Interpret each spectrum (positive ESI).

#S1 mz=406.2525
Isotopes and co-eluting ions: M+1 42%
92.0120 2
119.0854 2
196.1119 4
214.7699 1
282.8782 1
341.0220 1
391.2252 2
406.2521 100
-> [M+H]+ of C30H31N, probably diAMS, CC(C)(c1ccccc1)c1ccc(Nc2ccc(C(C)(C)c3ccccc3)cc2)cc1. Likely class: Benzene and substituted derivatives. This scan alone may not settle the call. tR 1534 s. Energy setting: 30.
Peaks: 119.0854 C9H11+ from *C(C)(C)c1ccccc1; 196.1119 C14H14N+; 406.2521 precursor
Candidates for C30H31N [M+H]+, with the chance of each: diAMS, CC(C)(c1ccccc1)c1ccc(Nc2ccc(C(C)(C)c3ccccc3)cc2)cc1, p=0.81; other, p=0.19

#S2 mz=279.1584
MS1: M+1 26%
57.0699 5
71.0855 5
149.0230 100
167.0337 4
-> [M+H]+ of C16H22O4; best candidate, uncertain: MEHP, CCCCC(CC)COC(=O)c1ccccc1C(=O)O. Likely class: Benzene and substituted derivatives. tR 1532 s. Energy setting: 30.
Peaks: 57.0699 C4H9+; 71.0855 C5H11+; 149.0230 C8H5O3+; 167.0337 C8H7O4+
Candidates for C16H22O4 [M+H]+, with the chance of each: MEHP, CCCCC(CC)COC(=O)c1ccccc1C(=O)O, p=0.67; Octyl hydrogen phthalate, CCCCCCCCOC(=O)c1ccccc1C(=O)O, p=0.04; other, p=0.29

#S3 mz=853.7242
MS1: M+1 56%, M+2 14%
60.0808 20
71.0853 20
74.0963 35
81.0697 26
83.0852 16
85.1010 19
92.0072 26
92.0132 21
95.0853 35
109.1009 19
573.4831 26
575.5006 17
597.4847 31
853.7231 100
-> Tentative composition C53H98NaO6+. tR 1545 s. Energy setting: 30.
Peaks: 71.0853 C5H11+; 81.0697 C6H9+; 83.0852 C6H11+; 85.1010 C6H13+; 95.0853 C7H11+; 109.1009 C8H13+; 573.4831 C35H66NaO4+; 597.4847 C37H66NaO4+; 853.7231 precursor

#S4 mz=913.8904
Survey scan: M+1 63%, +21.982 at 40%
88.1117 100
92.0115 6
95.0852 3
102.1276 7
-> By mass alone: 102.1276 C6H16N+, 88.1117 C5H14N+. tR 1539 s. Energy setting: 30.

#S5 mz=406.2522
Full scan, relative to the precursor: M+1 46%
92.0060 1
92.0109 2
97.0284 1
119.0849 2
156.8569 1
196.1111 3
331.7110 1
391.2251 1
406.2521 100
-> [M+H]+ of C30H31N; best candidate, uncertain: diAMS, CC(C)(c1ccccc1)c1ccc(Nc2ccc(C(C)(C)c3ccccc3)cc2)cc1. tR 1541 s. Energy setting: 30.

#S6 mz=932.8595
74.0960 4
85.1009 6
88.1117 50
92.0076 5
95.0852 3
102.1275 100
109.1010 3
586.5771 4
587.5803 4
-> Tentative composition C59H114NO6+. tR 1542 s. Energy setting: 30.
Peaks: 85.1009 C6H13+

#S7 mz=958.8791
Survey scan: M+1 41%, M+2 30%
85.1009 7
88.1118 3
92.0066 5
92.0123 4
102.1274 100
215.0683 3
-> Tentative composition C61H116NO6+. This scan alone may not settle the call. tR 1539 s. Energy setting: 30.
Peaks: 85.1009 C6H13+

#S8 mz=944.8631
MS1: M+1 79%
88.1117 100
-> Tentative composition C60H114NO6+. tR 1535 s. Energy setting: 30.

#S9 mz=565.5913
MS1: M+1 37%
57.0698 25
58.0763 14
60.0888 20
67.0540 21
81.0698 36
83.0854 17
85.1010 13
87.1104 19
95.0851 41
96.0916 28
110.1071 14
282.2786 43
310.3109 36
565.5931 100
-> By mass alone: 95.0851 C7H11+, 85.1010 C6H13+, 83.0854 C6H11+, 81.0698 C6H9+, 67.0540 C5H7+, 57.0698 C4H9+. tR 1539 s. Energy setting: 30.

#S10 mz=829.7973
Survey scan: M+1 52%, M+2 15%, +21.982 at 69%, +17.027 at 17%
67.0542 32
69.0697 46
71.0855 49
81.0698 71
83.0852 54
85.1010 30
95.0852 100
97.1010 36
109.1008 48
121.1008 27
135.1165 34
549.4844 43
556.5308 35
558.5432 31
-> By mass alone: 135.1165 C10H15+, 121.1008 C9H13+, 109.1008 C8H13+, 97.1010 C7H13+, 95.0852 C7H11+, 85.1010 C6H13+, 83.0852 C6H11+, 81.0698 C6H9+, 71.0855 C5H11+, 69.0697 C5H9+, 67.0542 C5H7+. tR 1540 s. Energy setting: 30.

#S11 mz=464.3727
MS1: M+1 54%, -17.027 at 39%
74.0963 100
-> Tentative composition C28H50NO4+. tR 1535 s. Energy setting: 30.
Peaks: 74.0963 C4H12N+

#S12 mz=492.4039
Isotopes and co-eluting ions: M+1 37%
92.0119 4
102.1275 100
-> Tentative composition C30H54NO4+. tR 1537 s. Energy setting: 30.

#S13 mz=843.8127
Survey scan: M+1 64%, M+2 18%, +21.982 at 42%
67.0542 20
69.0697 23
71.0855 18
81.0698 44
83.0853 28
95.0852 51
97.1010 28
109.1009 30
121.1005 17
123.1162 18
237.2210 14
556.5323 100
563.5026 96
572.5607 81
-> By mass alone: 123.1162 C9H15+, 121.1005 C9H13+, 109.1009 C8H13+, 97.1010 C7H13+, 95.0852 C7H11+, 83.0853 C6H11+, 81.0698 C6H9+, 71.0855 C5H11+, 69.0697 C5H9+, 67.0542 C5H7+. tR 1533 s. Energy setting: 30.

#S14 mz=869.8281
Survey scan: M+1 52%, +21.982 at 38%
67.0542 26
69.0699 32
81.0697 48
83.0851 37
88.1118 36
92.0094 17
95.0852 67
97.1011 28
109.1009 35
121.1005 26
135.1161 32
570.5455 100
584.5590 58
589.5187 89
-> By mass alone: 135.1161 C10H15+, 121.1005 C9H13+, 109.1009 C8H13+, 97.1011 C7H13+, 95.0852 C7H11+, 88.1118 C5H14N+, 83.0851 C6H11+, 81.0697 C6H9+, 69.0699 C5H9+, 67.0542 C5H7+. tR 1534 s. Energy setting: 30.

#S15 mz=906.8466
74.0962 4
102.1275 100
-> Tentative composition C57H112NO6+. Likely class: Glycerolipids. tR 1538 s. Energy setting: 30.

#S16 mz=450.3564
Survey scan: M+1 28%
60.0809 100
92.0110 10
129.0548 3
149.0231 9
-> Ion formula C27H48NO4+; adduct and structure open. This scan alone may not settle the call. tR 1540 s. Energy setting: 30.
Peaks: 60.0809 C3H10N+; 149.0231 C8H5O3+

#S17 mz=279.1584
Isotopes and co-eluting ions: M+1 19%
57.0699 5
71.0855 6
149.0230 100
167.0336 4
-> [M+H]+ of C16H22O4; best candidate, uncertain: MEHP, CCCCC(CC)COC(=O)c1ccccc1C(=O)O. Likely class: Benzene and substituted derivatives. tR 1539 s. Energy setting: 30.
Peaks: 57.0699 C4H9+; 71.0855 C5H11+; 149.0230 C8H5O3+
Candidates for C16H22O4 [M+H]+, with the chance of each: MEHP, CCCCC(CC)COC(=O)c1ccccc1C(=O)O, p=0.66; Octyl hydrogen phthalate, CCCCCCCCOC(=O)c1ccccc1C(=O)O, p=0.04; other, p=0.30

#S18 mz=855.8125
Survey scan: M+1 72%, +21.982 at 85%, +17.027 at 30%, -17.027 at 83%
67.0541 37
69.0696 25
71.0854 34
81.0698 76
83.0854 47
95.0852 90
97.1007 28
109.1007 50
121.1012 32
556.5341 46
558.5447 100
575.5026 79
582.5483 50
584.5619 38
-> By mass alone: 121.1012 C9H13+, 109.1007 C8H13+, 97.1007 C7H13+, 95.0852 C7H11+, 83.0854 C6H11+, 81.0698 C6H9+, 71.0854 C5H11+, 69.0696 C5H9+, 67.0541 C5H7+. tR 1539 s. Energy setting: 30.

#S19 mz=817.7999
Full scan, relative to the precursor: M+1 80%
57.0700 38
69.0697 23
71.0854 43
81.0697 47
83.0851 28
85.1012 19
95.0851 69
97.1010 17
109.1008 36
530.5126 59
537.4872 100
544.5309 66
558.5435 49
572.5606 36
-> By mass alone: 109.1008 C8H13+, 97.1010 C7H13+, 95.0851 C7H11+, 85.1012 C6H13+, 83.0851 C6H11+, 81.0697 C6H9+, 71.0854 C5H11+, 69.0697 C5H9+, 57.0700 C4H9+. tR 1532 s. Energy setting: 30.

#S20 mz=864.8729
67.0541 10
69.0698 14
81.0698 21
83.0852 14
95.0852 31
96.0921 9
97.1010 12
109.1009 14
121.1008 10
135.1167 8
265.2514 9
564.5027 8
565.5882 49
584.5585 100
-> By mass alone: 135.1167 C10H15+, 121.1008 C9H13+, 109.1009 C8H13+, 97.1010 C7H13+, 95.0852 C7H11+, 83.0852 C6H11+, 81.0698 C6H9+, 69.0698 C5H9+, 67.0541 C5H7+. The spectrum may be mixed. tR 1545 s. Energy setting: 30.

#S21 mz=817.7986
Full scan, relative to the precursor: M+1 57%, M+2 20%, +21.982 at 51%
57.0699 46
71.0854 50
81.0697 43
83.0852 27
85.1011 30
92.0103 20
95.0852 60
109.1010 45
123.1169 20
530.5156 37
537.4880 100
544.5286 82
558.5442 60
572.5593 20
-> By mass alone: 123.1169 C9H15+, 109.1010 C8H13+, 95.0852 C7H11+, 85.1011 C6H13+, 83.0852 C6H11+, 81.0697 C6H9+, 71.0854 C5H11+, 57.0699 C4H9+. tR 1539 s. Energy setting: 30.

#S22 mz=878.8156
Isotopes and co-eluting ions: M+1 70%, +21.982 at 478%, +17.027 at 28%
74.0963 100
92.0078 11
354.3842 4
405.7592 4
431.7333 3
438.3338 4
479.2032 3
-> Tentative composition C55H108NO6+. tR 1544 s. Energy setting: 30.

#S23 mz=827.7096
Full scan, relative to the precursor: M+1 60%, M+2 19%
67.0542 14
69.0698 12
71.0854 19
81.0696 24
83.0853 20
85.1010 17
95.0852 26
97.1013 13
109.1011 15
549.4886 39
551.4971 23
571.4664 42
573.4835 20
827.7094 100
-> Ion C51H96NaO6+, likely [M+Na]+ of C51H96O6; structure open. tR 1538 s. Energy setting: 30.
Peaks: 67.0542 C5H7+; 69.0698 C5H9+; 71.0854 C5H11+; 81.0696 C6H9+; 83.0853 C6H11+; 85.1010 C6H13+; 95.0852 C7H11+; 97.1013 C7H13+; 109.1011 C8H13+; 571.4664 C35H64NaO4+; 573.4835 C35H66NaO4+; 827.7094 precursor

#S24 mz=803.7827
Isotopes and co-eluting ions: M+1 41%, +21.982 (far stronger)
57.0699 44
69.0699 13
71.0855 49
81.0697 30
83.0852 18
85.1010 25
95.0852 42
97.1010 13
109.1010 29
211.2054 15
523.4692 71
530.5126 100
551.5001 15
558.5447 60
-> By mass alone: 109.1010 C8H13+, 97.1010 C7H13+, 95.0852 C7H11+, 85.1010 C6H13+, 83.0852 C6H11+, 81.0697 C6H9+, 71.0855 C5H11+, 69.0699 C5H9+, 57.0699 C4H9+. tR 1532 s. Energy setting: 30.

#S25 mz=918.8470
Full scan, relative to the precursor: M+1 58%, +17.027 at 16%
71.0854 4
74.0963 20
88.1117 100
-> Tentative composition C58H112NO6+. tR 1544 s. Energy setting: 30.

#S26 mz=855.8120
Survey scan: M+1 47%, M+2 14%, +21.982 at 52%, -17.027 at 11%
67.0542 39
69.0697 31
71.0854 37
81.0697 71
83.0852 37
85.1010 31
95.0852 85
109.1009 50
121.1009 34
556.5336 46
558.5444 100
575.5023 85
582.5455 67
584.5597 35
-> By mass alone: 121.1009 C9H13+, 109.1009 C8H13+, 95.0852 C7H11+, 85.1010 C6H13+, 83.0852 C6H11+, 81.0697 C6H9+, 71.0854 C5H11+, 69.0697 C5H9+, 67.0542 C5H7+. tR 1532 s. Energy setting: 30.

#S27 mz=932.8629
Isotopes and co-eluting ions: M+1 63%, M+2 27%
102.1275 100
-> Tentative composition C59H114NO6+. This scan alone may not settle the call. tR 1535 s. Energy setting: 30.

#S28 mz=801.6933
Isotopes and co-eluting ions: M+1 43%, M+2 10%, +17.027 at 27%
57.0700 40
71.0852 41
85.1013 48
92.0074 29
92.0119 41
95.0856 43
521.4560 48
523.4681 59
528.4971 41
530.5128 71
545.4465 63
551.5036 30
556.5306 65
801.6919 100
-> Ion formula C49H94NaO6+; adduct and structure open. This scan alone may not settle the call. tR 1542 s. Energy setting: 30.

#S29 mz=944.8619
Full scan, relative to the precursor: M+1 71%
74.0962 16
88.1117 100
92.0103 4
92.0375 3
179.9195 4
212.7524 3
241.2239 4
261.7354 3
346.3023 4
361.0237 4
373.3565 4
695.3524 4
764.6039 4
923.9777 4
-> Tentative composition C60H114NO6+. tR 1543 s. Energy setting: 30.
Peaks: 74.0962 C4H12N+; 88.1117 C5H14N+

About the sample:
Species: Mus musculus
MS platform: Thermo Q Exactive Orbitrap
Preparation in this study: Modified Folch extraction (methanol/chloroform/water 5:5:2) with internal standards; UHPLC on Accucore C30 column, Q Exactive Orbitrap, positive mode, full MS 200-2000 m/z with data-dependent MS2.
Cobalamin: 500 nM
Strain: 3T3-L1
Treatment: iso-FA 16:0[D7] tracer
Dose: 100 uM
Material: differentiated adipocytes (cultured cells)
Genotype: Bckdha knockout
Time: 96 h
Dataset: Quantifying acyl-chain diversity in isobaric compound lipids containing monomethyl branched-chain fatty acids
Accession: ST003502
